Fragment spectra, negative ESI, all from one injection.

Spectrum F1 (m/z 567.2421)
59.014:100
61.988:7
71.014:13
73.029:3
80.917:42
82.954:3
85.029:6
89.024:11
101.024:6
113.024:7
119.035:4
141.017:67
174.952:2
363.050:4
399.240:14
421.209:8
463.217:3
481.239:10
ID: Fragments with one fitting formula: 113.024 C5H5O3-, 101.024 C4H5O3-, 89.024 C3H5O3-, 85.029 C4H5O2-, 71.014 C3H3O2-, 59.014 C2H3O2-. CE 27.5.

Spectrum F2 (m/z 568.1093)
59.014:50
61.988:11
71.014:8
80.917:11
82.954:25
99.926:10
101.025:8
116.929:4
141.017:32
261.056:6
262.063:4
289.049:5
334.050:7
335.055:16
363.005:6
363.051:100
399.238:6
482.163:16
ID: Fragments with one fitting formula: 101.025 C4H5O3-, 71.014 C3H3O2-, 59.014 C2H3O2-. CE 27.5.

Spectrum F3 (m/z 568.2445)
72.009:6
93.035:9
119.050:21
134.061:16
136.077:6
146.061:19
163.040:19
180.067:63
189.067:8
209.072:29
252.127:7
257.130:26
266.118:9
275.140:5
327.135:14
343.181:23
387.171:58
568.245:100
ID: Fragments with one fitting formula: 136.077 C8H10NO-, 93.035 C6H5O-, 72.009 C2H2NO2-. CE 27.5.

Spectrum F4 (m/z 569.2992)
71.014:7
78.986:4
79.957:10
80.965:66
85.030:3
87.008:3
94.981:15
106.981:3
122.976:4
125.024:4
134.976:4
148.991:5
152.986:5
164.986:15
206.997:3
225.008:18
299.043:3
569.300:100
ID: A weak lead: SQMG 17:0, C26H50O11S, [M-H]-. (p = 0.68). CE 27.5.
Assigned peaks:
71.014 C3H3O2-
78.986 CH3O2S-
80.965 HO3S-
85.030 C4H5O2-
87.008 C3H3O3-
94.981 CH3O3S-
106.981 C2H3O3S-
122.976 C2H3O4S-
125.024 C6H5O3-
134.976 C3H3O4S-
148.991 C4H5O4S-
152.986 C3H5O5S-
164.986 C4H5O5S-
206.997 C6H7O6S-
225.008 C6H9O7S-
569.300 precursor

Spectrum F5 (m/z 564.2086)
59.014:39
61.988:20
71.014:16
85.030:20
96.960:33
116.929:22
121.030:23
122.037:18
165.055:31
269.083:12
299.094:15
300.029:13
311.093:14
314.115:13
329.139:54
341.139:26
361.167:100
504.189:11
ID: Precursor loses C2H4O2 to 504.189. Fragments with one fitting formula: 85.030 C4H5O2-, 71.014 C3H3O2-, 59.014 C2H3O2-. CE 27.5.

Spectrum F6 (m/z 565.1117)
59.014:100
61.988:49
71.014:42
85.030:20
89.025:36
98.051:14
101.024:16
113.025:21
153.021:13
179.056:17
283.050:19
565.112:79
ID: Ion formula probably C26H26ClO12-. (p = 0.74). CE 27.5.
Assigned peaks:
59.014 C2H3O2-
71.014 C3H3O2-
85.030 C4H5O2-
89.025 C3H5O3-
101.024 C4H5O3-
113.025 C5H5O3-
179.056 C6H11O6-
565.112 precursor

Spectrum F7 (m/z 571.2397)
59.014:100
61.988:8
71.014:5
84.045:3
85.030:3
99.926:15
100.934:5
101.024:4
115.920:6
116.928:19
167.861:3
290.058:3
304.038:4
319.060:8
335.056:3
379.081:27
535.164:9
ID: Ion formula probably C27H39O13-. (p = 0.80). CE 27.5.
Assigned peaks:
59.014 C2H3O2-
71.014 C3H3O2-

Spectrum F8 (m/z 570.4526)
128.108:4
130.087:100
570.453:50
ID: C36H60NO4-; most likely C36H61NO4 as [M-H]-. No structure assigned. (p = 0.73). CE 27.5.
Assigned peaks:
128.108 C7H14NO-
130.087 C6H12NO2-
570.453 precursor

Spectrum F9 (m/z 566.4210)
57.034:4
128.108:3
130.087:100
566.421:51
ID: C36H56NO4-; most likely C36H57NO4 as [M-H]-. No structure assigned. (p = 0.86). CE 27.5.
Assigned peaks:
57.034 C3H5O-
130.087 C6H12NO2-
566.421 precursor

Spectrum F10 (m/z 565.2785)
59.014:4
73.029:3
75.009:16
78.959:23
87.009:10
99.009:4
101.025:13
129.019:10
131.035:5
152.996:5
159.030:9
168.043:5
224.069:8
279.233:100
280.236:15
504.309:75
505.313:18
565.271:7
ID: Fragments with one fitting formula: 159.030 C6H7O5-, 129.019 C5H5O4-, 101.025 C4H5O3-, 87.009 C3H3O3-, 75.009 C2H3O3-. CE 27.5.

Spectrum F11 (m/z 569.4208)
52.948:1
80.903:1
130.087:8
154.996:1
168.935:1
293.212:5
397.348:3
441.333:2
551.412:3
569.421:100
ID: Ion formula probably C36H57O5-. CE 27.5.

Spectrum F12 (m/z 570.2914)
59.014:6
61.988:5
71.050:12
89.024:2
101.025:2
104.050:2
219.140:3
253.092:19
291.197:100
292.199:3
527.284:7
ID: Fragments with one fitting formula: 71.050 C4H7O-, 59.014 C2H3O2-. CE 27.5.

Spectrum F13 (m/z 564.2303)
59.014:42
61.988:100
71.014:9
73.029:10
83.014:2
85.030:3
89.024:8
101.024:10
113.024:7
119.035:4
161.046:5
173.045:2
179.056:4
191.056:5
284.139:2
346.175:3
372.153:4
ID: Fragments with one fitting formula: 113.024 C5H5O3-, 101.024 C4H5O3-, 89.024 C3H5O3-, 73.029 C3H5O2-, 71.014 C3H3O2-, 59.014 C2H3O2-. CE 27.5.

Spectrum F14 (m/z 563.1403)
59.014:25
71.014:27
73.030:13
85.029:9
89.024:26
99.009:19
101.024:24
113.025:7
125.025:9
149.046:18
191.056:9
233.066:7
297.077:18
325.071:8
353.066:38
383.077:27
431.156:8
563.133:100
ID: Precursor loses C6H12O6 to 383.077. Fragments with one fitting formula: 149.046 C5H9O5-, 125.025 C6H5O3-, 113.025 C5H5O3-, 101.024 C4H5O3-, 99.009 C4H3O3-, 89.024 C3H5O3-, 85.029 C4H5O2-, 73.030 C3H5O2-, 71.014 C3H3O2-, 59.014 C2H3O2-. Possible markers: 113.025 (hexuronic acid or hexose fragment), 89.024 (lactate). CE 27.5.

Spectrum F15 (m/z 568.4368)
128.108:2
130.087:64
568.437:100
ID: C36H58NO4-; most likely C36H59NO4 as [M-H]-. No structure assigned. (p = 0.89). CE 27.5.
Assigned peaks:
130.087 C6H12NO2-
568.437 precursor

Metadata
Source given for the study: Rostellularia procumbens
Acquired on: Q Exactive
Dataset: Reference metabolome of Rostellularia procumbens, several tissues, redundant spectra removed
